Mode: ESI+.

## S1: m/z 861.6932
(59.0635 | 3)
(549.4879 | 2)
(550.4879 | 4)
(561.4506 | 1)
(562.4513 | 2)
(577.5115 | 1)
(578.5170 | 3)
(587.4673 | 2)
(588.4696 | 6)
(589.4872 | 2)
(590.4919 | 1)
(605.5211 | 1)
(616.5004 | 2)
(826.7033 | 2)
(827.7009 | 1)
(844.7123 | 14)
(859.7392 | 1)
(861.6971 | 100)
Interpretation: Tentative composition C54H94NaO6+. It comes off at 9.9 min.

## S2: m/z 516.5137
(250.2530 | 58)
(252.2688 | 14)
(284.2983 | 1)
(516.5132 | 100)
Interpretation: C35H66NO+; most likely C35H69NO3 as [M+H-2H2O]+. No structure assigned. (p = 0.87). It comes off at 9.9 min.

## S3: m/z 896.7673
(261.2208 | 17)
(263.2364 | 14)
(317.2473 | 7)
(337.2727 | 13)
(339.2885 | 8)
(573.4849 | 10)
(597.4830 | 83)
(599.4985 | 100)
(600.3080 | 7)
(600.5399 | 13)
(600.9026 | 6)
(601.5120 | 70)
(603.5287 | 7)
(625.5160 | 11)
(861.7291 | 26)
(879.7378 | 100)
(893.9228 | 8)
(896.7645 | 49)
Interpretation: Composition C57H102NO6+; not identified further. It comes off at 10.0 min.

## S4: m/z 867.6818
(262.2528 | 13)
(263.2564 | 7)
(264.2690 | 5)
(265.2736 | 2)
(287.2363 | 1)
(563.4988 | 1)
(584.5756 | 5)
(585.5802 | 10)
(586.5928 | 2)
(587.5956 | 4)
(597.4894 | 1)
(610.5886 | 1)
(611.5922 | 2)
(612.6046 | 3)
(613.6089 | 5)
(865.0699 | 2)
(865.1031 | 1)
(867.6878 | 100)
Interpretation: Tentative composition C53H96KO6+. Another ion of the same compound would help confirm this. It comes off at 10.1 min.

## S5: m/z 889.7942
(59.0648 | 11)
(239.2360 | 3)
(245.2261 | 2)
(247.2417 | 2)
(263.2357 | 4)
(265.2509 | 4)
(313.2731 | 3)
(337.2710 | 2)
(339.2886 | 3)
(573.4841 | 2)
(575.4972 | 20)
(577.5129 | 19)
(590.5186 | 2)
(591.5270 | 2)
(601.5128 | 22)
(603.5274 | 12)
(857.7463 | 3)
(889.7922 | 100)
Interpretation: Tentative composition C55H105N2O6+. Another ion of the same compound would help confirm this. (p = 0.56). It comes off at 10.3 min.

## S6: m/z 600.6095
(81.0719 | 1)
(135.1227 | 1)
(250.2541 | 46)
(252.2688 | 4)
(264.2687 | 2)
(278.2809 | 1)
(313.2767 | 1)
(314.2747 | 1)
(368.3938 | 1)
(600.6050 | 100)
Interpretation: Tentative formulas, best first: C41H78NO+ 0.30. It comes off at 10.6 min.

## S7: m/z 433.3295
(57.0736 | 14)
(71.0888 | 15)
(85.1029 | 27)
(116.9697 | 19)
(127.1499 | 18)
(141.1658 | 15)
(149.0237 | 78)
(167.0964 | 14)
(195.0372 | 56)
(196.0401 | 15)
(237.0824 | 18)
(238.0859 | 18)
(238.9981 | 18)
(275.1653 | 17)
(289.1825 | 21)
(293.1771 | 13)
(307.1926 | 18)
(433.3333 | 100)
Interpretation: Tentative composition C27H45O4+. This scan alone may not settle the call. It comes off at 11.2 min.

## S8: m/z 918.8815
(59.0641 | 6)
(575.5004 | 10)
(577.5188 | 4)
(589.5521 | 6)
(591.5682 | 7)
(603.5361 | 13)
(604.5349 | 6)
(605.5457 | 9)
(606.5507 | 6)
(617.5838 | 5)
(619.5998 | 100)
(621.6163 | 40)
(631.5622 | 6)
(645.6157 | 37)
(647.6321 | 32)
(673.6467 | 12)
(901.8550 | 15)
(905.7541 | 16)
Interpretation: Precursor loses NH3 to 901.8550. Tentative composition C59H116NO5+. It comes off at 11.4 min.

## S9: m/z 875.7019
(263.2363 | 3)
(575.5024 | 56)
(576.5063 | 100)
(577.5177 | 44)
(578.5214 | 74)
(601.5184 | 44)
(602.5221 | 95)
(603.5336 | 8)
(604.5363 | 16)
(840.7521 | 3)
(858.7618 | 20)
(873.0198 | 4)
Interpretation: Tentative composition C55H96NaO6+. It comes off at 11.5 min.

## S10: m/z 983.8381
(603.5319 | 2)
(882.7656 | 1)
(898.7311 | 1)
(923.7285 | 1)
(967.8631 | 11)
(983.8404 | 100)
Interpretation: Composition C61H116KO6+; not identified further. Another ion of the same compound would help confirm this. It comes off at 11.5 min.

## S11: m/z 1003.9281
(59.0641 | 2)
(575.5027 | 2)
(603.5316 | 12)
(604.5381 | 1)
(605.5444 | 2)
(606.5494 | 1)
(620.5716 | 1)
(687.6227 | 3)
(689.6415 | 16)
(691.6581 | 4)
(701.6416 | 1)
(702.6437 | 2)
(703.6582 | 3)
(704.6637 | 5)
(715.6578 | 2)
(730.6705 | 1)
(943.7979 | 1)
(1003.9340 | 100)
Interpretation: Tentative composition C63H123N2O6+. Another ion of the same compound would help confirm this. (p = 0.80). It comes off at 11.5 min.

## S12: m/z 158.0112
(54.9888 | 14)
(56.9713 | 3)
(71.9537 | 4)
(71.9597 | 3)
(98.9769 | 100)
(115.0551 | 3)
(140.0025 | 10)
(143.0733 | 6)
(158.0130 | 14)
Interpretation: Reads as inorganic or metal-containing ion. (p = 0.80). It comes off at 11.6 min.

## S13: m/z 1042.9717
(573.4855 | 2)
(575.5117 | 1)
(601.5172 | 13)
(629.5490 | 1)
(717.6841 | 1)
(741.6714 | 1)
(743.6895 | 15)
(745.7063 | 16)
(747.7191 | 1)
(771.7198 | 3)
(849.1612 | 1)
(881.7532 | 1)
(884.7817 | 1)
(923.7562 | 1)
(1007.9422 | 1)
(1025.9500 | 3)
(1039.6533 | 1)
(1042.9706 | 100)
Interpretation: Precursor loses NH3 to 1025.9500. Tentative composition C67H128NO6+. It comes off at 11.9 min.

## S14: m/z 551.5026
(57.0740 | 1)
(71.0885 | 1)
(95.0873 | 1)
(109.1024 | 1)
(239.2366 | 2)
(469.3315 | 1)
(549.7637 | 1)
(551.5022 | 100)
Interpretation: Composition C35H67O4+; not identified further. It comes off at 12.5 min.

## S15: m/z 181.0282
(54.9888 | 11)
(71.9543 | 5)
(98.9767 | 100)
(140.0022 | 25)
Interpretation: Probably not a sample metabolite as such: calcium adduct ion, CaC6H9N2O2+. (p = 0.89). It comes off at 13.3 min.

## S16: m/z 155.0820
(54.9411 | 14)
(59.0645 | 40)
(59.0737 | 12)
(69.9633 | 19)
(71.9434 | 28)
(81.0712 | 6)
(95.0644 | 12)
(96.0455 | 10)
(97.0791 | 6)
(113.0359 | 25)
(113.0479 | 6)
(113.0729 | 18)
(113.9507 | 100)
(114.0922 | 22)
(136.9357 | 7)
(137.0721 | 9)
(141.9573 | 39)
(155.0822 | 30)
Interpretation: Precursor loses C2H2O to 113.0729, C3H6 to 113.0359. Low-mass fragments fit 96.0455 C5H6NO+. It comes off at 13.3 min.

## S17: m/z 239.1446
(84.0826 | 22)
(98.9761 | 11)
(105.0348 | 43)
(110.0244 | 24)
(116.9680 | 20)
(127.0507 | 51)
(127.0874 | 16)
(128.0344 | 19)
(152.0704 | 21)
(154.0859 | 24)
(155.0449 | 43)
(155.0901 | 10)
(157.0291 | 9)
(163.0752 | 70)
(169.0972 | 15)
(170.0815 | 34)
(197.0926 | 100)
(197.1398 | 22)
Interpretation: Not annotated. It comes off at 13.8 min.

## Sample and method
Organism: Homo sapiens
Material: white subcutaneous adipose tissue
Method: QTOF positive mode
Dataset: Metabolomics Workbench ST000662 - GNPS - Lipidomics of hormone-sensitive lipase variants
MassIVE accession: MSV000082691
